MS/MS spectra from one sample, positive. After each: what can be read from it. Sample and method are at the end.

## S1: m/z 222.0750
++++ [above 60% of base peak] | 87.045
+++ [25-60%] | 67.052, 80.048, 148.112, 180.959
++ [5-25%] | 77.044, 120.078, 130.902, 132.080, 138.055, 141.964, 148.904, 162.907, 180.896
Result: Small ions: 132.080 C9H10N+, 87.045 C4H7O2+. Retention 40.7 min.

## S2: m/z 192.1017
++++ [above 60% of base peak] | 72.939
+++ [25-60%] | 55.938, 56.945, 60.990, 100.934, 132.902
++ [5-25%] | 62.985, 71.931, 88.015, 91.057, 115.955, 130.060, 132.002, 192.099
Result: Tentative composition C11H14NO2+. Some main peaks are unassigned, so the spectrum may be mixed. Retention 40.9 min.

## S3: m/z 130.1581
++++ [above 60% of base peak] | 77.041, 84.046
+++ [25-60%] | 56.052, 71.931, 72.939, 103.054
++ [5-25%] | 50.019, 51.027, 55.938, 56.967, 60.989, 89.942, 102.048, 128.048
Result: Tentative composition C8H20N+. The call may need more than this one scan. Some main peaks are unassigned, so the spectrum may be mixed. Retention 42.7 min.

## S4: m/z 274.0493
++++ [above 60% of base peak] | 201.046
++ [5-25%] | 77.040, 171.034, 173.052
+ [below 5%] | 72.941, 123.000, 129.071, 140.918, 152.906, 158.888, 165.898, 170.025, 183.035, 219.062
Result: Formula candidates: C9H12N3O5S+, score 0.26. Retention 43.1 min.

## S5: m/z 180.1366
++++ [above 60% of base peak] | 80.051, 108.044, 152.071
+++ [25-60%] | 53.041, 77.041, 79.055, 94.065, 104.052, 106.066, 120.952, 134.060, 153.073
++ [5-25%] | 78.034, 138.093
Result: Tentative composition C11H18NO+. The call may need more than this one scan. Some main peaks are unassigned, so the spectrum may be mixed. Retention 40.7 min.

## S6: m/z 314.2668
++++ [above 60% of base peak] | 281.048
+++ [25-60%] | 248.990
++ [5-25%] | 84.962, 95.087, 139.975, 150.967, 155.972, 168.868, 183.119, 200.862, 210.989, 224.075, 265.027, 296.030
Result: Tentative composition C18H36NO3+. The call may need more than this one scan. Some main peaks are unassigned, so the spectrum may be mixed. Retention 40.8 min.

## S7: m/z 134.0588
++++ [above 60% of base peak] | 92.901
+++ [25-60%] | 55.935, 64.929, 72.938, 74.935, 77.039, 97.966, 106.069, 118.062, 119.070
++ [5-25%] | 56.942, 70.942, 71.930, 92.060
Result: Unassigned. Retention 40.8 min.

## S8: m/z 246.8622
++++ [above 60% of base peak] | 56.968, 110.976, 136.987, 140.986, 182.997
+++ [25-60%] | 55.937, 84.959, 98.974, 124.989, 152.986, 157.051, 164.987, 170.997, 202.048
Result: Unknown. Retention 43.8 min.

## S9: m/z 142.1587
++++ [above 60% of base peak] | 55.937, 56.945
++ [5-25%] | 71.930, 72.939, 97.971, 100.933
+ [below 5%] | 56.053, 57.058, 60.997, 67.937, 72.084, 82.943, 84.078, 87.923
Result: Tentative composition C9H20N+. Some main peaks are unassigned, so the spectrum may be mixed. Retention 40.7 min.

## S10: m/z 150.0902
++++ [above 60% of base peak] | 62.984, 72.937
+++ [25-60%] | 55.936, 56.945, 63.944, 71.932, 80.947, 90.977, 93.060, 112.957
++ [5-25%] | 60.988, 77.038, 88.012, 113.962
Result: Small ions: 77.038 C6H5+. Retention 40.8 min.

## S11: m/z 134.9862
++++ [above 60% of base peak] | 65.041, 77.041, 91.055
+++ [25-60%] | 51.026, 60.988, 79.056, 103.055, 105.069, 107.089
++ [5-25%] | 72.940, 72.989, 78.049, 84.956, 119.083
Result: Unknown. Retention 41.7 min.

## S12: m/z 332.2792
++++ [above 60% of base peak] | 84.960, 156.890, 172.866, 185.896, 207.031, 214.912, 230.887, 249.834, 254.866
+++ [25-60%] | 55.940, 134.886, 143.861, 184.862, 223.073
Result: Tentative composition C18H38NO4+. Some main peaks are unassigned, so the spectrum may be mixed. Retention 41.1 min.

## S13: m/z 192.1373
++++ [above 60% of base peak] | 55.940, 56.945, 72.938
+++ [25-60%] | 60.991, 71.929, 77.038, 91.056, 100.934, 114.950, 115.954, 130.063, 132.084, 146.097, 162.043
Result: Tentative composition C12H18NO+. Some main peaks are unassigned, so the spectrum may be mixed. Retention 44.6 min.

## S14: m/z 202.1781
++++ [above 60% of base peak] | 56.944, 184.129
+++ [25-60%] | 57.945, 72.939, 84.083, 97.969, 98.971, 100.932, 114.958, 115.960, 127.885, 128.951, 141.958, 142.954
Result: Not annotated. Retention 40.7 min.

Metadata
Source given for the study: vinegar
Acquired on: Agilent 5977B,  TripleTOF5600
Material: commercial vinegar
Data set: Comprehensive Metabolomic Comparison of Five Cereal Vinegars Using Non-Targeted and Chemical Isotope Labeling LC-MS Analysis
